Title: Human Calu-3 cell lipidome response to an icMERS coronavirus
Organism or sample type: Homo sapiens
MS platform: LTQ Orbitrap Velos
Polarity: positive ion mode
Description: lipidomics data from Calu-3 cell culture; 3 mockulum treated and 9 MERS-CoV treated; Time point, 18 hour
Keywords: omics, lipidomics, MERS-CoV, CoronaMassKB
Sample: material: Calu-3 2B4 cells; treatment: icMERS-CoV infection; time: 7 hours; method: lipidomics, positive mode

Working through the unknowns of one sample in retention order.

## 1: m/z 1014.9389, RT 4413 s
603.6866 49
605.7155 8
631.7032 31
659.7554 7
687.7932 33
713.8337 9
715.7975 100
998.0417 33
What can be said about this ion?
Ion formula probably C65H124NO6+.

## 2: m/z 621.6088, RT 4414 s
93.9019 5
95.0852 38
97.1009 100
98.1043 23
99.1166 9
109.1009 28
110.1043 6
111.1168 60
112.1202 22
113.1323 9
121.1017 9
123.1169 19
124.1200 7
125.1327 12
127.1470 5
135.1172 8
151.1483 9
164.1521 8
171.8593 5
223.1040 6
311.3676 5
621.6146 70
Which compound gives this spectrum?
Fragments with one fitting formula: 151.1483 C11H19+, 135.1172 C10H15+, 125.1327 C9H17+, 123.1169 C9H15+, 121.1017 C9H13+, 113.1323 C8H17+, 111.1168 C8H15+, 109.1009 C8H13+, 99.1166 C7H15+, 97.1009 C7H13+, 95.0852 C7H11+. No confident formula. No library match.

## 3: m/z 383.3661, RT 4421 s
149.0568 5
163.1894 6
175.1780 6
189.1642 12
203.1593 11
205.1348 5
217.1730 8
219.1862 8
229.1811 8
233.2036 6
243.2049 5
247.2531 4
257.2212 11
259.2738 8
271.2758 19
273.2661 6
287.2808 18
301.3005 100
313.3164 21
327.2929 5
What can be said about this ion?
Ion formula probably C28H47+. This scan alone may not settle the call. Much of the strong signal is not assigned to this ion.

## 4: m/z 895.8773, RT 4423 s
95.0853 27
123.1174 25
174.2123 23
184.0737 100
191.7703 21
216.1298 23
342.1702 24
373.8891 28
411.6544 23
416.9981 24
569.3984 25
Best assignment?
Fragments with one fitting formula: 123.1174 C9H15+, 95.0853 C7H11+. No confident formula. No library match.

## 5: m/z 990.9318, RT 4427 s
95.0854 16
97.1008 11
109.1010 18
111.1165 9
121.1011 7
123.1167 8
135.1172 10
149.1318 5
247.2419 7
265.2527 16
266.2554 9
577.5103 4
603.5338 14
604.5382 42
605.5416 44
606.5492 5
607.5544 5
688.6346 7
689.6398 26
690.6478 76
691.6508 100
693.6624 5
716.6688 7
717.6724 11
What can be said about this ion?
Ion formula probably C63H122NO6+. The selected precursor is its M+2 isotope peak.

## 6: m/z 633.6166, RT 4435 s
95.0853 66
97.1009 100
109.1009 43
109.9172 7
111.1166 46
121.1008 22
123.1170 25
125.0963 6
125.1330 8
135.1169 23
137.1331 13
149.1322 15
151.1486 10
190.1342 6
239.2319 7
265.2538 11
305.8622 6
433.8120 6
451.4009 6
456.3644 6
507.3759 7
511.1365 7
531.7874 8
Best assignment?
Formula candidates: C42H81O3+ (score 0.89, explains 75%). If right, neutral C42H80O3, [M+H]+. Assuming C42H81O3+: assigned ions: 265.2538 C18H33O+, 151.1486 C11H19+, 149.1322 C11H17+, 137.1331 C10H17+, 135.1169 C10H15+, 125.1330 C9H17+, 125.0963 C8H13O+, 123.1170 C9H15+, 121.1008 C9H13+, 111.1166 C8H15+, 109.1009 C8H13+, 97.1009 C7H13+, 95.0853 C7H11+. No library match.

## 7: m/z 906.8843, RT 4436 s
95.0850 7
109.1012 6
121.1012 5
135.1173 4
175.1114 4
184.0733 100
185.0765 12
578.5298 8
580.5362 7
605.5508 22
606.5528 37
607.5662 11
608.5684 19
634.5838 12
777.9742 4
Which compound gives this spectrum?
Fragments with one fitting formula: 109.1012 C8H13+, 95.0850 C7H11+. No confident formula. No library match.

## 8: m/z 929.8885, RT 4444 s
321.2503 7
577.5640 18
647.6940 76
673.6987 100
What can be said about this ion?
Ion formula probably C61H117O5+. Another ion of the same compound would help confirm this. Much of the strong signal is not assigned to this ion.

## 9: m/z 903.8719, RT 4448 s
95.0854 7 C7H11+
97.1009 23 C7H13+
103.0751 4 C5H11O2+
109.1011 5 C8H13+
111.1167 16 C8H15+
123.1170 5 C9H15+
184.0725 7
257.2475 100 C16H33O2+
265.2520 6 C18H33O+
285.2784 15 C18H37O2+
313.2747 4 C19H37O3+
551.5051 5 C35H67O4+
603.5334 9
604.5372 20
647.6312 9 C43H83O3+
What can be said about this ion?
Ion formula probably C59H115O5+.

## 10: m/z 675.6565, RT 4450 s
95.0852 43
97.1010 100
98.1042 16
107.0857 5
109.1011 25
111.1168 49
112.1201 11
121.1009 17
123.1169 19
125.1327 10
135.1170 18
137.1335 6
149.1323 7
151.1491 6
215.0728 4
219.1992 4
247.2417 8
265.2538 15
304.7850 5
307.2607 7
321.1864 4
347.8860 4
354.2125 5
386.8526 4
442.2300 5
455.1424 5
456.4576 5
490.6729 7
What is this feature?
Fragments with one fitting formula: 149.1323 C11H17+, 135.1170 C10H15+, 125.1327 C9H17+, 123.1169 C9H15+, 121.1009 C9H13+, 111.1168 C8H15+, 109.1011 C8H13+, 107.0857 C8H11+, 97.1010 C7H13+, 95.0852 C7H11+. No confident formula. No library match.

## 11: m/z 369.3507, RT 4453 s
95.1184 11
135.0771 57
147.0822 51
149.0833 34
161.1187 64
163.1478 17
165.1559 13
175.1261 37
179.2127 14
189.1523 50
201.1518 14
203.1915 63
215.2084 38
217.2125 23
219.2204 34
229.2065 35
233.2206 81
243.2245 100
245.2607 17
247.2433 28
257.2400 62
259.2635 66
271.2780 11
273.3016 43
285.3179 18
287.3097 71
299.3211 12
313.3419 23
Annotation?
The ion is C27H45+. This scan alone may not settle the call. Much of the strong signal is not assigned to this ion.

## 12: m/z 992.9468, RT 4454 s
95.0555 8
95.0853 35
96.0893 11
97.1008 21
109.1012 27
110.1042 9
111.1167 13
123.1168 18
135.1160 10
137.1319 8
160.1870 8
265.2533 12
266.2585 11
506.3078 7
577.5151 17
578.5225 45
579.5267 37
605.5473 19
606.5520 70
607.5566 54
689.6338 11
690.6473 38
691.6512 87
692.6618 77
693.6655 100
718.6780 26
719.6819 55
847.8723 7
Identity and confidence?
Ion formula probably C63H124NO6+. The selected precursor is its M+2 isotope peak.

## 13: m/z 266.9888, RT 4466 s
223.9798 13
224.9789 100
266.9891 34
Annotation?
Likely inorganic or metal-containing ion.

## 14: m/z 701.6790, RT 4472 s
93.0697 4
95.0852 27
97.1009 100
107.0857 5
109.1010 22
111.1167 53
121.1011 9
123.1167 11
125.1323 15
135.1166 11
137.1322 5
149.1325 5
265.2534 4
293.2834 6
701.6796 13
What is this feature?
Formula candidates: C47H89O3+ (score 0.89, explains 98%). If right, neutral C47H88O3, [M+H]+. Assuming C47H89O3+: main product ions: 293.2834 C20H37O+, 265.2534 C18H33O+, 149.1325 C11H17+, 137.1322 C10H17+, 135.1166 C10H15+, 125.1323 C9H17+, 123.1167 C9H15+, 121.1011 C9H13+, 111.1167 C8H15+, 109.1010 C8H13+, 107.0857 C8H11+, 97.1009 C7H13+, 95.0852 C7H11+, 93.0697 C7H9+. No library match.

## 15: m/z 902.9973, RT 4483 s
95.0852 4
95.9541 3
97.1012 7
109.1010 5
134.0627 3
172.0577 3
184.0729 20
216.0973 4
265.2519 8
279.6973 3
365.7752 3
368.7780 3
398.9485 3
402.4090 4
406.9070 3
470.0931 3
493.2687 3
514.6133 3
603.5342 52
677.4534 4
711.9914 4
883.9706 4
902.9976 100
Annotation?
Fragments with one fitting formula: 109.1010 C8H13+, 97.1012 C7H13+, 95.0852 C7H11+. No confident formula. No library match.

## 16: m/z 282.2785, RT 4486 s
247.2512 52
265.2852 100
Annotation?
Ion formula probably C18H36NO+. Much of the strong signal is not assigned to this ion.

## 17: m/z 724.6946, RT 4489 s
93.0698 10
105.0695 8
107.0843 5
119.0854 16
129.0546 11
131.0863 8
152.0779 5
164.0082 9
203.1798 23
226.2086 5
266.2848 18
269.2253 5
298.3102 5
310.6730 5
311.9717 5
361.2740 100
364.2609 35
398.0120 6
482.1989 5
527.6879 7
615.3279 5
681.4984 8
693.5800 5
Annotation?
Ion formula probably C49H90NO2+. This scan alone may not settle the call.

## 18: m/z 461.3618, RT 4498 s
93.9455 6
132.1234 6
149.0233 100 C8H5O3+
211.2384 6
270.0929 7
272.9923 6
274.8526 6
277.0244 5
417.1196 5
Annotation?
Ion formula probably C29H49O4+. Likely class: Benzene and substituted derivatives.
Structure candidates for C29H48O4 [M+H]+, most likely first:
1-O-decyl 2-O-undecyl benzene-1,2-dicarboxylate, CCCCCCCCCCCOC(=O)c1ccccc1C(=O)OCCCCCCCCCC, p=0.17
1-O-decyl 2-O-(9-methyldecyl) benzene-1,2-dicarboxylate, CCCCCCCCCCOC(=O)c1ccccc1C(=O)OCCCCCCCCC(C)C, p=0.06
1-O-hexadecyl 2-O-(3-methylbutyl) benzene-1,2-dicarboxylate, CCCCCCCCCCCCCCCCOC(=O)c1ccccc1C(=O)OCCC(C)C, p=0.05
CCCCCCCCCCCCCCOC(=O)c1ccccc1C(=O)OC(C)CCC(C)C, p=0.04
2-O-(8-methylnonyl) 1-O-undecyl benzene-1,2-dicarboxylate, CCCCCCCCCCCOC(=O)c1ccccc1C(=O)OCCCCCCCC(C)C, p=0.04
other, p=0.64

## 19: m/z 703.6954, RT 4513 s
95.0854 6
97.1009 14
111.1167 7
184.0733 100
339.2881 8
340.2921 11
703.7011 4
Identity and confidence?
Fragments with one fitting formula: 111.1167 C8H15+, 97.1009 C7H13+, 95.0854 C7H11+. No confident formula. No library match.
